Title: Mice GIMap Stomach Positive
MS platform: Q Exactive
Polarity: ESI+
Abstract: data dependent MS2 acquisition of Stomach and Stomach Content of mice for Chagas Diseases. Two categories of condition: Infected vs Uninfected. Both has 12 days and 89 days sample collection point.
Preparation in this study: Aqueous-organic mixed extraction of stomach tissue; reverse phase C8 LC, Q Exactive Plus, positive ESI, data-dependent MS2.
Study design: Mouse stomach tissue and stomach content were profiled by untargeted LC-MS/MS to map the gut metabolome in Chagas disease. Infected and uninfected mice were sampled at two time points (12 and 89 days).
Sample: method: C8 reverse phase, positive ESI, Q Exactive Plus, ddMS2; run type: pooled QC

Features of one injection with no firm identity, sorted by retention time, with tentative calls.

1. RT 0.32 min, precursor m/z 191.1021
[56.0496,15] = C3H6N+ loss of C4H9NO4
[60.0445,26] = C2H6NO+ loss of C5H9NO3
[72.0806,10] = C4H10N+ loss of C3H5NO4
[74.0598,79] = C3H8NO+ loss of C4H7NO3
[76.0214,7]
[76.0391,9] = C2H6NO2+ loss of C5H9NO2
[84.0442,9] = C4H6NO+ loss of C3H9NO3
[88.0213,100]
[104.0703,21] = C4H10NO2+ loss of C3H5NO2
[120.0652,17] = C4H10NO3+ loss of C3H5NO
Call: C7H15N2O4+; most likely C7H14N2O4 as [M+H]+. No structure assigned. Likely class: Carboxylic acids and derivatives.
Candidates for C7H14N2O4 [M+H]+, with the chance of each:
- alanyl-threonine, CC(N)C(=O)NC(C(=O)O)C(C)O 0.47
- 2-(3-aminopropanoylamino)-3-hydroxybutanoic acid, CC(O)C(NC(=O)CCN)C(=O)O 0.03
- something else 0.50

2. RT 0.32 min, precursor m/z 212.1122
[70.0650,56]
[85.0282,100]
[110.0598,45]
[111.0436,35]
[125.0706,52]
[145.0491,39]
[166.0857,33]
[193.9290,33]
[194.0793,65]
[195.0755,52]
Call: Low-mass fragments fit 125.0706 C6H9N2O+, 70.0650 C4H8N+. Often a marker: 70.0650 (proline immonium); isomers are possible.

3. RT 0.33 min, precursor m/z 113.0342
[69.0334,5]
[70.0286,39] = C3H4NO+ loss of HNCO
[95.0238,4] = C4H3N2O+ loss of H2O
[96.0077,26] = C4H2NO2+ loss of NH3
[113.0342,100] = C4H5N2O2+ (precursor)
Call: [M+H]+ of C4H4N2O2; a weak lead is Uracil, O=c1cc[nH]c(=O)[nH]1 or something close to it. Likely class: Diazines.
Candidates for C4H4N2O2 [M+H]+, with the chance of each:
- Uracil, O=c1cc[nH]c(=O)[nH]1 0.40
- something else 0.60

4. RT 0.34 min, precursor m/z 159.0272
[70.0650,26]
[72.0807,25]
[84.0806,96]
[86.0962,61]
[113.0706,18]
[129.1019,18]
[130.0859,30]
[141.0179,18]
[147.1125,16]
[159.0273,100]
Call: Precursor loses H2O to 141.0179. Low-mass fragments fit 141.0179 C6H5O4+.

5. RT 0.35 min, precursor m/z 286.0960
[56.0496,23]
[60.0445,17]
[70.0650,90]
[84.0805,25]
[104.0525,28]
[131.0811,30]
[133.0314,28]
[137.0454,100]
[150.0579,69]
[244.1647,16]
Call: Tentative formulas, best first: C10H16N5O3S+ 0.52. If right, neutral C10H15N5O3S, [M+H]+. Assuming C10H16N5O3S+: assigned ions: 150.0579 C5H12NO2S+, 137.0454 C5H5N4O+, 133.0314 C5H9O2S+, 131.0811 C5H11N2O2+, 104.0525 C4H10NS+, 84.0805 C5H10N+, 70.0650 C4H8N+, 60.0445 C2H6NO+, 56.0496 C3H6N+.

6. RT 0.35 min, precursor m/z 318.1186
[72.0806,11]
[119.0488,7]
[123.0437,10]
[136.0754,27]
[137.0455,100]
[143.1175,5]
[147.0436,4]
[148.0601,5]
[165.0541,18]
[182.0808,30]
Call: Tentative formulas, best first: C14H16N5O4+ 0.62; C14H24NO3S2+ 0.16. If right, neutral C14H15N5O4, [M+H]+. Assuming C14H16N5O4+: fragment formulas: 182.0808 C9H12NO3+, 165.0541 C9H9O3+, 148.0601 C5H10NO4+, 147.0436 C9H7O2+, 137.0455 C5H5N4O+, 136.0754 C8H10NO+, 123.0437 C7H7O2+, 119.0488 C8H7O+, 72.0806 C4H10N+.

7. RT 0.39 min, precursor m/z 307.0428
[72.0805,2] = C4H10N+
[84.0442,14] = C4H6NO+
[85.0280,2] = C4H5O2+
[86.0960,3]
[127.0386,4]
[130.0494,7] = C5H8NO3+ loss of C5H4KN3O2
[145.0491,11]
[175.0012,41] = C5H4KN4O+ loss of C5H8O4
[231.0425,2]
[307.0430,100] = C10H12KN4O5+ (precursor)
Call: Likely Inosine, O=c1nc[nH]c2c1ncn2C1OC(CO)C(O)C1O (C10H12N4O5, [M+K]+). Another ion of the same compound would help confirm this.

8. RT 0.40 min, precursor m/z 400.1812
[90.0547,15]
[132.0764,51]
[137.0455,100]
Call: Low-mass fragments fit 137.0455 C5H5N4O+, 90.0547 C3H8NO2+. Tentative formulas, best first: C16H26N5O7+ 0.37.

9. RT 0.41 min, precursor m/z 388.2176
[70.0651,14] = C4H8N+
[83.0601,8] = C4H7N2+
[84.0442,30] = C4H6NO+
[84.0806,14] = C5H10N+
[86.0962,100] = C5H12N+
[130.0495,19] = C5H8NO3+
[131.1176,20] = C6H15N2O+
[147.0760,27] = C5H11N2O3+
[225.1226,9] = C11H17N2O3+ loss of C5H13N3O3
[242.1492,39] = C11H20N3O3+ loss of C5H10N2O3
Call: [M+H]+ of C16H29N5O6; a weak lead is Leu-Gln-Gln, CC(C)CC(N)C(=O)NC(CCC(N)=O)C(=O)NC(CCC(N)=O)C(=O)O or something close to it. Likely class: Polypeptides.
Candidates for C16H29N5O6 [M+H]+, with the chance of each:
- Leu-Gln-Gln, CC(C)CC(N)C(=O)NC(CCC(N)=O)C(=O)NC(CCC(N)=O)C(=O)O 0.18
- something else 0.82

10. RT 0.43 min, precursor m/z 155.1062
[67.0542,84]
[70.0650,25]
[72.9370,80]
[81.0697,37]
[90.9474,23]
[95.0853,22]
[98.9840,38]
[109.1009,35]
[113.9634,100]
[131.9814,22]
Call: Precursor loses CH2O2 to 109.1009, C2H4O2 to 95.0853. Low-mass fragments fit 109.1009 C8H13+, 95.0853 C7H11+, 81.0697 C6H9+, 67.0542 C5H7+.

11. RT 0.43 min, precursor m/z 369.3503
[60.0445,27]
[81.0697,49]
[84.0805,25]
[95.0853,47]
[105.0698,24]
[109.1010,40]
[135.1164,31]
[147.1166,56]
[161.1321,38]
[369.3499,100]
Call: Low-mass fragments fit 161.1321 C12H17+, 147.1166 C11H15+, 135.1164 C10H15+, 109.1010 C8H13+, 105.0698 C8H9+, 95.0853 C7H11+, 84.0805 C5H10N+, 81.0697 C6H9+, 60.0445 C2H6NO+. Often a marker: 84.0805 (lysine or pipecolate immonium); isomers are possible.

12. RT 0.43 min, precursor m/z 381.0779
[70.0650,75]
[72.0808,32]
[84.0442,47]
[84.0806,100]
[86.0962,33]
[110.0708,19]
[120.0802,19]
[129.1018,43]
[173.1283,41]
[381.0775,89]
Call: Low-mass fragments fit 173.1283 C8H17N2O2+, 129.1018 C6H13N2O+, 120.0802 C8H10N+, 110.0708 C5H8N3+, 86.0962 C5H12N+, 84.0806 C5H10N+, 84.0442 C4H6NO+, 72.0808 C4H10N+, 70.0650 C4H8N+. Often a marker: 120.0802 (phenylalanine immonium), 110.0708 (histidine immonium), 86.0962 (leucine or isoleucine immonium); isomers are possible.

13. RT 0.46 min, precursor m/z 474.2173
[70.0650,39] = C4H8N+
[72.0806,10] = C4H10N+
[84.0442,10] = C4H6NO+
[84.0805,17] = C5H10N+
[86.0962,100] = C5H12N+
[116.0704,7] = C5H10NO2+
[129.1018,9]
[132.1016,63] = C6H14NO2+
[143.1177,7]
[175.1184,8]
Call: Tentative composition C18H36NO13+. Another ion of the same compound would help confirm this.

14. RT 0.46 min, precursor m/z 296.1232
[85.0394,84] = C3H5N2O+
[86.0962,46] = C5H12N+
[87.0551,52] = C3H7N2O+
[104.1067,52] = C5H14NO+ loss of C8H4N2O4
[107.0488,49] = C7H7O+ loss of C6H11N3O4
[119.0489,43] = C8H7O+ loss of C5H11N3O4
[136.0754,100] = C8H10NO+ loss of C5H8N2O4
[165.0543,43] = C9H9O3+ loss of C4H9N3O2
[216.0650,48] = C12H10NO3+ loss of CH8N2O2
[262.0704,67]
Call: [M+H]+ of C13H17N3O5; probably Asparaginyl-Tyrosine, NC(=O)CC(N)C(=O)NC(Cc1ccc(O)cc1)C(=O)O or a near isomer. Likely class: Carboxylic acids and derivatives.
Candidates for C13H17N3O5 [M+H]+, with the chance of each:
- Asparaginyl-Tyrosine, NC(=O)CC(N)C(=O)NC(Cc1ccc(O)cc1)C(=O)O 0.72
- something else 0.28

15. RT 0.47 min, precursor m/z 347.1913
[60.0445,17] = C2H6NO+
[72.0806,29] = C4H10N+
[84.0442,43] = C4H6NO+
[84.0805,13] = C5H10N+
[86.0961,52] = C5H12N+
[87.0550,11] = C3H7N2O+
[101.0708,10] = C4H9N2O+
[130.0495,66] = C5H8NO3+
[147.0760,100] = C5H11N2O3+
[173.1280,44] = C8H17N2O2+ loss of C6H10N2O4
Call: C14H27N4O6+; most likely C14H26N4O6 as [M+H]+. No structure assigned. Likely class: Polypeptides.
Candidates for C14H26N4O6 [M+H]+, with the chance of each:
- Leu-Ser-Gln, CC(C)CC(N)C(=O)NC(CO)C(=O)NC(CCC(N)=O)C(=O)O 0.08
- Ser-Leu-Gln, CC(C)CC(NC(=O)C(N)CO)C(=O)NC(CCC(N)=O)C(=O)O 0.06
- something else 0.86

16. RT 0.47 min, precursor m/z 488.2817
[70.0650,48] = C4H8N+
[84.0442,16] = C4H6NO+
[84.0806,16] = C5H10N+
[86.0962,70] = C5H12N+
[102.0548,10] = C4H8NO2+
[116.0702,16] = C5H10NO2+
[129.1019,11] = C6H13N2O+
[157.1333,18] = C8H17N2O+
[175.1185,22] = C6H15N4O2+
[488.2820,100] = C20H38N7O7+ (precursor)
Call: C20H38N7O7+; most likely C20H37N7O7 as [M+H]+. No structure assigned. This scan alone may not settle the call.

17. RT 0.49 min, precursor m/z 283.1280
[56.0496,20] = C3H6N+
[74.0598,100] = C3H8NO+
[119.0488,7] = C8H7O+ loss of C5H12N2O4
[123.0437,9] = C7H7O2+ loss of C6H12N2O3
[136.0753,34] = C8H10NO+ loss of C5H9NO4
[151.0610,10]
[165.0542,22] = C9H9O3+ loss of C4H10N2O2
[182.0807,41] = C9H12NO3+ loss of C4H7NO2
[237.1225,10] = C12H17N2O3+ loss of CH2O2
[283.1271,29] = C13H19N2O5+ (precursor)
Call: [M+H]+ of C13H18N2O5; probably Thr-Tyr, CC(O)C(N)C(=O)NC(Cc1ccc(O)cc1)C(=O)O or a near isomer. Likely class: Carboxylic acids and derivatives.
Candidates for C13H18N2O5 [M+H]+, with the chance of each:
- Thr-Tyr, CC(O)C(N)C(=O)NC(Cc1ccc(O)cc1)C(=O)O 0.76
- something else 0.24

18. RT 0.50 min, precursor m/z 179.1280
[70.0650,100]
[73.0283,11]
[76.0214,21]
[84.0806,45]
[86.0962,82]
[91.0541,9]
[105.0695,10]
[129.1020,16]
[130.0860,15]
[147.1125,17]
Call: Low-mass fragments fit 147.1125 C6H15N2O2+, 86.0962 C5H12N+, 84.0806 C5H10N+, 70.0650 C4H8N+. Often a marker: 86.0962 (leucine or isoleucine immonium), 84.0806 (lysine or pipecolate immonium), 70.0650 (proline immonium); isomers are possible. Tentative formulas, best first: C9H15N4+ 0.16.

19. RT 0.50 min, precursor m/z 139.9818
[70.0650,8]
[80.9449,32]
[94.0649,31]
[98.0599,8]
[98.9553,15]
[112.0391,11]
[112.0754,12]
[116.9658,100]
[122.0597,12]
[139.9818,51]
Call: Likely inorganic or metal-containing ion.

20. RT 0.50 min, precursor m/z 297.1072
[85.0394,34] = C3H5N2O+
[88.0391,52] = C3H6NO2+
[107.0488,20] = C7H7O+ loss of C6H10N2O5
[119.0489,29] = C8H7O+ loss of C5H10N2O5
[123.0437,32] = C7H7O2+ loss of C6H10N2O4
[136.0754,100] = C8H10NO+ loss of C5H7NO5
[165.0542,52] = C9H9O3+ loss of C4H8N2O3
[182.0808,69] = C9H12NO3+ loss of C4H5NO3
[251.1020,41] = C12H15N2O4+ loss of CH2O2
[262.0704,24] = C13H12NO5+ loss of H2O + NH3
Call: [M+H]+ of C13H16N2O6; probably Aspartyltyrosine, NC(CC(=O)O)C(=O)NC(Cc1ccc(O)cc1)C(=O)O or a near isomer. Likely class: Carboxylic acids and derivatives.
Candidates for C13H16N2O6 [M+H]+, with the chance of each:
- Aspartyltyrosine, NC(CC(=O)O)C(=O)NC(Cc1ccc(O)cc1)C(=O)O 0.72
- NC(CC(=O)NC(Cc1ccc(O)cc1)C(=O)O)C(=O)O 0.04
- something else 0.24

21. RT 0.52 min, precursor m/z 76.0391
[58.0289,29] = C2H4NO+ loss of H2O
[58.0653,15]
[58.9951,3]
[76.0392,100] = C2H6NO2+ (precursor)
Call: [M+H]+ of C2H5NO2; best candidate, uncertain: Glycine, NCC(=O)O. Likely class: Carboxylic acids and derivatives.
Candidates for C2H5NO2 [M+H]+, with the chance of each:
- Glycine, NCC(=O)O 0.51
- 2-hydroxyacetamide, NC(=O)CO 0.03
- something else 0.46

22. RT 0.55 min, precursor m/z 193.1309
[60.0559,11]
[70.0651,92] = C4H8N+ loss of C5H10NNaO
[86.0962,100] = C5H12N+ loss of C4H6NNaO
[107.9596,64]
[116.0704,13]
[147.0632,19]
[151.9494,23]
[164.9841,18]
[175.1189,44]
[193.1338,32]
Call: C9H18N2NaO+; most likely C9H18N2O as [M+Na]+. No structure assigned. Another ion of the same compound would help confirm this.

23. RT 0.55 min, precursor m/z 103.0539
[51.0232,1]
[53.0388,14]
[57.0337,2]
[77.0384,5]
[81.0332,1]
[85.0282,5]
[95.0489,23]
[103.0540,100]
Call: The ion is C8H7+.

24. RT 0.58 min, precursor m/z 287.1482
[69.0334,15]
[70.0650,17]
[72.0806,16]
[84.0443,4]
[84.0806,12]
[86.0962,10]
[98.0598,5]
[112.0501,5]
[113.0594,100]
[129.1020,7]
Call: Low-mass fragments fit 129.1020 C6H13N2O+, 113.0594 C6H9O2+, 112.0501 C4H6N3O+, 98.0598 C5H8NO+, 86.0962 C5H12N+, 84.0806 C5H10N+, 72.0806 C4H10N+, 70.0650 C4H8N+, 69.0334 C4H5O+. Often a marker: 70.0650 (proline immonium); isomers are possible.

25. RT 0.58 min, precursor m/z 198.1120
[72.0806,26] = C4H10N+ loss of C6H6O3
[84.0807,38] = C5H10N+ loss of C5H6O3
[100.1120,34] = C6H14N+ loss of C4H2O3
[144.9777,38]
[152.0703,48] = C8H10NO2+ loss of C2H6O
[152.0815,27]
[152.1064,28] = C9H14NO+ loss of CH2O2
[174.9844,56]
[180.1012,27] = C10H14NO2+ loss of H2O
[198.1124,100] = C10H16NO3+ (precursor)
Call: Tentative composition C10H16NO3+.

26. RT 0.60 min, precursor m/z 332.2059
[70.0650,16] = C4H8N+
[72.0806,8] = C4H10N+
[84.0442,15] = C4H6NO+
[84.0806,24] = C5H10N+
[86.0962,100] = C5H12N+
[129.1019,11]
[148.0600,33] = C5H10NO4+ loss of C11H20O2
[157.1332,39]
[185.1280,31]
[219.0969,18]
Call: Tentative composition C16H30NO6+. This scan alone may not settle the call.

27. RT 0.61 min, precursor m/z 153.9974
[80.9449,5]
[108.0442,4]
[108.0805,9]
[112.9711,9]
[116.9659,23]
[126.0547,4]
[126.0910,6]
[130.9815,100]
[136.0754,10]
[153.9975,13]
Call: Likely inorganic or metal-containing ion.

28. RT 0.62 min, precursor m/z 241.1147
[69.0697,4] = C5H9+ loss of C4H9N2NaO4
[70.0650,11] = C4H8N+ loss of C5H10NNaO4
[84.0442,11] = C4H6NO+ loss of C5H12NNaO3
[84.0806,11] = C5H10N+ loss of C4H8NNaO4
[86.0962,5] = C5H12N+ loss of C4H6NNaO4
[120.0806,8] = C8H10N+ loss of CH8NNaO4
[128.0314,27] = C3H7NNaO3+ loss of C6H11NO
[129.1020,4] = C6H13N2O+ loss of C3H5NaO3
[130.0860,6] = C6H12NO2+ loss of C3H6NNaO2
[241.1165,100] = C9H18N2NaO4+ (precursor)
Call: C9H18N2NaO4+; most likely C9H18N2O4 as [M+Na]+. No structure assigned. Likely class: Carboxylic acids and derivatives.

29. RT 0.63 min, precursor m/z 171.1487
[55.0544,43] = C4H7+ loss of C5H12N2O
[72.0443,98] = C3H6NO+ loss of C6H13N
[72.0807,49] = C4H10N+ loss of C5H9NO
[83.0853,30] = C6H11+ loss of C3H8N2O
[86.0962,57] = C5H12N+ loss of C4H7NO
[89.0707,85] = C3H9N2O+ loss of C6H10
[116.9660,21]
[142.9816,19]
[143.1176,18] = C7H15N2O+ loss of C2H4
[171.1488,100] = C9H19N2O+ (precursor)
Call: C9H19N2O+; most likely C9H18N2O as [M+H]+. No structure assigned.
Candidates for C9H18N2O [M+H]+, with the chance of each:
- 3-Cyclohexyl-1,1-dimethylurea, CN(C)C(=O)NC1CCCCC1 0.15
- [(E)-hex-2-enyl] N,N-dimethylcarbamimidate, CCCC=CCOC(=N)N(C)C 0.04
- something else 0.81

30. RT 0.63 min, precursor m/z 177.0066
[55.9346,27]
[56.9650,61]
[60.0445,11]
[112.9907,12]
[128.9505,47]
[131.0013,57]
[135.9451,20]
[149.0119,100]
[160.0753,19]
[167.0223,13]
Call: Likely inorganic or metal-containing ion.
